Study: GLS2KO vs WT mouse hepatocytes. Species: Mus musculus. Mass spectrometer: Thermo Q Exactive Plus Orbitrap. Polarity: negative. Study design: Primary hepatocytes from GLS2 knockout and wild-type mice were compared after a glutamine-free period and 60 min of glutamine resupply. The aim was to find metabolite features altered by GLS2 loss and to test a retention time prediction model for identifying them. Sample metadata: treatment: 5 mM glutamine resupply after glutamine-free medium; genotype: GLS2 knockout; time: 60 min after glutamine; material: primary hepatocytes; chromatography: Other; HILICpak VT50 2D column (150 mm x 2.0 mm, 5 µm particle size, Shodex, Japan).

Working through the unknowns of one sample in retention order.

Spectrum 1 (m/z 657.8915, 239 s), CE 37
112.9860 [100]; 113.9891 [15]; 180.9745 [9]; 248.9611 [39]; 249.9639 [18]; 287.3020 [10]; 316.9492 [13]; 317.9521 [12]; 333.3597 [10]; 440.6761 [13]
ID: Reads as inorganic or metal-containing ion.

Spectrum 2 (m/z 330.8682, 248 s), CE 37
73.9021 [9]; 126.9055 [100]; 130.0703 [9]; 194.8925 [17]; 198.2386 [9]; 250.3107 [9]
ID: Reads as inorganic or metal-containing ion.

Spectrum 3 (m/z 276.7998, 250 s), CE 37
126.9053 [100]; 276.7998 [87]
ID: Reads as inorganic or metal-containing ion.

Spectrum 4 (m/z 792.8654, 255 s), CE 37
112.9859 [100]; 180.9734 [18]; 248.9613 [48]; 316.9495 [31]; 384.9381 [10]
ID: Likely salt cluster ion: C12H8O20F6Na9-.

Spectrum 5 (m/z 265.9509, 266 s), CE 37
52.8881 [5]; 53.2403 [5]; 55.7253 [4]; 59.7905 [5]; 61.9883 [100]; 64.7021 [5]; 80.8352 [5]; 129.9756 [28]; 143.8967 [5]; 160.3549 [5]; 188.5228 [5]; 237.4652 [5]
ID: Likely salt cluster ion: C3H3NO9Na3-. A better scan would help confirm this.

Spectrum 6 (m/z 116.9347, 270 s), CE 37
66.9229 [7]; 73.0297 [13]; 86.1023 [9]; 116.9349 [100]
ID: Tentative composition C3H2Br-.

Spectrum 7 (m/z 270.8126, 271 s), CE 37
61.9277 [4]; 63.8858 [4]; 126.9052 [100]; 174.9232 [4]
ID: Reads as inorganic or metal-containing ion.

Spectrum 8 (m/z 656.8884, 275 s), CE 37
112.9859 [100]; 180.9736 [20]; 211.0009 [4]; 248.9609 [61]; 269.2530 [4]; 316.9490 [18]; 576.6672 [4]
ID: Reads as inorganic or metal-containing ion.

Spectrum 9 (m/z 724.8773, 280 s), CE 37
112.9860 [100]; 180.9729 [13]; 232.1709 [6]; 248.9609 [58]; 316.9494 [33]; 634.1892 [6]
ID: Likely salt cluster ion: C11H7O18F6Na8-.

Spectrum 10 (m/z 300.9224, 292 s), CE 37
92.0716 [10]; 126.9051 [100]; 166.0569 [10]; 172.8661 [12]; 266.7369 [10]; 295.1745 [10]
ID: Reads as inorganic or metal-containing ion.

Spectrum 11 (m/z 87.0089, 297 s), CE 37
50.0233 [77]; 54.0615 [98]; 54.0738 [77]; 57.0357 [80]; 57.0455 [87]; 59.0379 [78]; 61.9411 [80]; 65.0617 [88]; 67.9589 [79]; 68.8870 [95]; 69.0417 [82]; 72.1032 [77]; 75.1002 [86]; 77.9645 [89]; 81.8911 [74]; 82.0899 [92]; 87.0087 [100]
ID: Tentative composition C3H3O3-. Much of the strong signal is not assigned to this ion.

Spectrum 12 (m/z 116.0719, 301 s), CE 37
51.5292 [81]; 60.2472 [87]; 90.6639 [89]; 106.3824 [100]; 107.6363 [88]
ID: Tentative composition C5H10NO2-. Possibly formed in the source. Much of the strong signal is not assigned to this ion.

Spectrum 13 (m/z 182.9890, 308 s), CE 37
68.9959 [83] CF3-; 112.9859 [100] C2F3O2-
ID: Ion formula C3HF6O2-; adduct and structure open.

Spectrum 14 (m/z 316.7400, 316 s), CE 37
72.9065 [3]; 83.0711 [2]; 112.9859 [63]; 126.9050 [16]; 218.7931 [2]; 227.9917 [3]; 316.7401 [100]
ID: Reads as inorganic or metal-containing ion. The spectrum may be mixed.

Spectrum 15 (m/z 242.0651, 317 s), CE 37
67.0421 [13]; 78.9593 [100]; 91.1215 [14]; 102.0563 [83] C4H8NO2-; 168.0441 [27] C8H8O4-•; 170.0444 [13] C5H9NNaO4-; 174.0782 [19] C7H12NO4-; 235.7774 [17]
ID: Ion C8H13NNaO6-, likely [M-H+HCOONa]- of C7H13NO4; structure open. This ion alone may not settle the call.
